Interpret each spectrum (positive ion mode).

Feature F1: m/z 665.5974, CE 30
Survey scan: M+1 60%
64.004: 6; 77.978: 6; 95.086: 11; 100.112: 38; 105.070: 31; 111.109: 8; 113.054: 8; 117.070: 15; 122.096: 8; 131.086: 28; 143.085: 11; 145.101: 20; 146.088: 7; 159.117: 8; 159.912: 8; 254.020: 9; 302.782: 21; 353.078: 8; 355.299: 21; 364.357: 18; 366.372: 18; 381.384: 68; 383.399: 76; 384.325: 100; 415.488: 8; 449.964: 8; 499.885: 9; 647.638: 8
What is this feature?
Formula: undetermined. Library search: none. It comes off at 1152 s.

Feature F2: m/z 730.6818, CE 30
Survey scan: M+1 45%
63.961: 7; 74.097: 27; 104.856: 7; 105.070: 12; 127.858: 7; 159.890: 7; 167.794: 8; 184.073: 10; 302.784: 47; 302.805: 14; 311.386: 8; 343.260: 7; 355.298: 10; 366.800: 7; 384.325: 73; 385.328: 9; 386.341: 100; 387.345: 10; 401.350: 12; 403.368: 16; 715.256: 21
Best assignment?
Formula: undetermined. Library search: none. It comes off at 1153 s.

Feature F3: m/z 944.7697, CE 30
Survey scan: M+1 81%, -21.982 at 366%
67.055: 56 = C5H7+; 71.086: 36 = C5H11+; 79.055: 33 = C6H7+; 81.070: 90 = C6H9+; 83.086: 42 = C6H11+; 85.101: 26 = C6H13+; 91.055: 38 = C7H7+; 93.070: 51 = C7H9+; 95.086: 100 = C7H11+; 105.070: 34 = C8H9+; 107.086: 54 = C8H11+; 109.101: 41 = C8H13+; 117.070: 38 = C9H9+; 119.086: 45 = C9H11+; 121.101: 52 = C9H13+; 131.085: 68 = C10H11+; 133.101: 54 = C10H13+; 135.117: 60 = C10H15+; 143.086: 31 = C11H11+; 149.132: 34 = C11H17+; 159.117: 30 = C12H15+; 159.890: 27; 161.133: 28 = C12H17+; 213.035: 28; 302.791: 92; 313.272: 34; 495.364: 27 = C36H47O+; 904.571: 33
Which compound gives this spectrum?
Ion formula probably C61H102NO6+. Estimated probability 0.88. It comes off at 1153 s.

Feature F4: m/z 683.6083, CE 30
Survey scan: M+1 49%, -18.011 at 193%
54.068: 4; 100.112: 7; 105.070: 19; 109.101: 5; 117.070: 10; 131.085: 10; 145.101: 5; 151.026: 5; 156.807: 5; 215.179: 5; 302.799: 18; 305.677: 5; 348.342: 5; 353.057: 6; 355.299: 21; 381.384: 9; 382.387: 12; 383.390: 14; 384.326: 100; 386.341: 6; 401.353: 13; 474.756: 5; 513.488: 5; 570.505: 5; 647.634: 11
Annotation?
Precursor loses HCl to 647.634. Formula: undetermined. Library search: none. It comes off at 1153 s.

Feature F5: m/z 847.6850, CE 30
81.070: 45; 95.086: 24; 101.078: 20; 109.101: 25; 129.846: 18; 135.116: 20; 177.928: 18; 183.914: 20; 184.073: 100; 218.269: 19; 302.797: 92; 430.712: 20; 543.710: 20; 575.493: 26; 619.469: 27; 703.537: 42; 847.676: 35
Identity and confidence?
Formula: undetermined. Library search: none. The spectrum may be mixed. It comes off at 1154 s.

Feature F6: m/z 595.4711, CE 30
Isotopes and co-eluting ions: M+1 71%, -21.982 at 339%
55.055: 30 = C4H7+; 57.898: 22; 67.055: 80 = C5H7+; 69.070: 36 = C5H9+; 79.055: 49 = C6H7+; 81.070: 100 = C6H9+; 83.086: 41 = C6H11+; 91.055: 61 = C7H7+; 93.070: 56 = C7H9+; 95.086: 62 = C7H11+; 97.101: 30 = C7H13+; 107.086: 22 = C8H11+; 109.101: 26 = C8H13+; 119.085: 38 = C9H11+; 121.101: 78 = C9H13+; 131.085: 45 = C10H11+; 133.101: 34 = C10H13+; 135.117: 44 = C10H15+; 145.101: 36 = C11H13+; 159.116: 26 = C12H15+; 173.132: 30 = C13H17+; 210.259: 22; 268.259: 26; 302.796: 70; 311.258: 95; 356.794: 26; 407.299: 23; 439.261: 26
What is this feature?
Ion formula probably C39H63O4+. It comes off at 1154 s.

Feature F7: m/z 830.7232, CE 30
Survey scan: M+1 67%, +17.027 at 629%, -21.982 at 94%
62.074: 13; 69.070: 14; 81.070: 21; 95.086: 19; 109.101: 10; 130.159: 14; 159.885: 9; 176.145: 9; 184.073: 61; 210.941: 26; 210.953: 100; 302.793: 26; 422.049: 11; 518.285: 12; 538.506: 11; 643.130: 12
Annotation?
Formula: undetermined. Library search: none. It comes off at 1154 s.

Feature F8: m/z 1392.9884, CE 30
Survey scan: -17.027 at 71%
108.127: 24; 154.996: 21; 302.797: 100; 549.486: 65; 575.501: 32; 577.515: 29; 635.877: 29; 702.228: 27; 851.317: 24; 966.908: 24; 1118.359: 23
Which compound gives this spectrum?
Ion formula probably C75H144NO17P2+. Much of the strong signal is not assigned to this ion. It comes off at 1154 s.

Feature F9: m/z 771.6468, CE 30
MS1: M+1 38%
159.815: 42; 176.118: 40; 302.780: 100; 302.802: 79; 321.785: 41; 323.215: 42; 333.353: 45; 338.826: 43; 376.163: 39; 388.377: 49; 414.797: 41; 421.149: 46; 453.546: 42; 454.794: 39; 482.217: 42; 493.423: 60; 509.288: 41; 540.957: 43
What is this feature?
Ion formula C47H88NaO6+; adduct and structure open. Another ion of the same compound would help confirm this. Much of the strong signal is not assigned to this ion. It comes off at 1155 s.

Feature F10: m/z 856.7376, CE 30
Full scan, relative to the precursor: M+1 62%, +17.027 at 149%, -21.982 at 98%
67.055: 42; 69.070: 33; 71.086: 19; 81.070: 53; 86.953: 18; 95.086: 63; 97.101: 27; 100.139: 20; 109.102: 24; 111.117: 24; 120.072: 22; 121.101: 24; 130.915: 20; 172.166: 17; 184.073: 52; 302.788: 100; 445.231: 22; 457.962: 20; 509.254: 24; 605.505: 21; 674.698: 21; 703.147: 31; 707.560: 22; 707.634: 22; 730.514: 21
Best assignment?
Formula: undetermined. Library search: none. It comes off at 1155 s.

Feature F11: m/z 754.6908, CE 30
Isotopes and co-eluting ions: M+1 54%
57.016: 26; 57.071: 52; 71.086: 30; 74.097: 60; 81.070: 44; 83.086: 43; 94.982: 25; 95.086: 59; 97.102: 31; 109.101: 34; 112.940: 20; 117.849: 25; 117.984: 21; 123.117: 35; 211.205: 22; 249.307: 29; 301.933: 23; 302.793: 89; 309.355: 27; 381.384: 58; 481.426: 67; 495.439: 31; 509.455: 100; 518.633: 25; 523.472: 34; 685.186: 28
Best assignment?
Ion formula C46H92NO6+; adduct and structure open. It comes off at 1156 s.

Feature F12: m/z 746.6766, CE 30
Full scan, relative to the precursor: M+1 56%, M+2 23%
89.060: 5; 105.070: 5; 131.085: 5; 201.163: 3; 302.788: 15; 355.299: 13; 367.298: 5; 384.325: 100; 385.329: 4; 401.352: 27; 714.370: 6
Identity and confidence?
Formula candidates: C46H88N3O4+, score 0.37. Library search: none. It comes off at 1156 s.

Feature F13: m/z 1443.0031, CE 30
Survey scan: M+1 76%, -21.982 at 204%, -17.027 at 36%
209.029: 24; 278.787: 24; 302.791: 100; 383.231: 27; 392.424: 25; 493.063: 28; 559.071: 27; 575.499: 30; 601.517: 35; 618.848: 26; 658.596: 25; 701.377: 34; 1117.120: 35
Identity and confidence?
Ion formula probably C79H146NO17P2+. Another ion of the same compound would help confirm this. Much of the strong signal is not assigned to this ion. It comes off at 1157 s.

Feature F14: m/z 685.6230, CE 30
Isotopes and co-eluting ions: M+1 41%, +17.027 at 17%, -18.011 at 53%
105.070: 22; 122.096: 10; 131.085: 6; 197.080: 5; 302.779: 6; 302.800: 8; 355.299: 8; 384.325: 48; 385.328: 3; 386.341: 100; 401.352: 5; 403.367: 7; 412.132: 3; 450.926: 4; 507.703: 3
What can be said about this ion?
Ion formula probably C44H81N2O3+. It comes off at 1157 s.

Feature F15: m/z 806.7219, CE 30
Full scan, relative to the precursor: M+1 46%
69.070: 33 = C5H9+; 81.070: 67 = C6H9+; 83.086: 43 = C6H11+; 95.086: 73 = C7H11+; 97.101: 31 = C7H13+; 109.101: 54 = C8H13+; 121.101: 34 = C9H13+; 123.117: 26 = C9H15+; 135.117: 36 = C10H15+; 137.132: 20 = C10H17+; 139.145: 18; 149.132: 21 = C11H17+; 184.073: 26 = C9H12O4+•; 191.161: 16; 222.148: 19; 237.221: 29 = C16H29O+; 243.159: 16 = C13H23O4+; 265.253: 20 = C18H33O+; 297.349: 17; 302.784: 66; 314.760: 16; 415.261: 16; 423.459: 19; 450.985: 16; 507.439: 40; 535.469: 100; 575.500: 36; 703.431: 29
Annotation?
Ion formula C50H96NO6+; adduct and structure open. Class: Glycerolipids. Estimated probability 0.95. It comes off at 1158 s.

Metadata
Acquired on: Thermo Q Exactive HF-X Orbitrap
Method: data-dependent MS2, positive mode
Run type: pooled QC
This injection: chromatography: Reversed phase; Thermo Accucore C30 (150 x 2.1mm,2.6um); material: Hep3B Cells
Study: Hep3B PNPLA3 wild type and PNPLA3(I148M) lipidomics
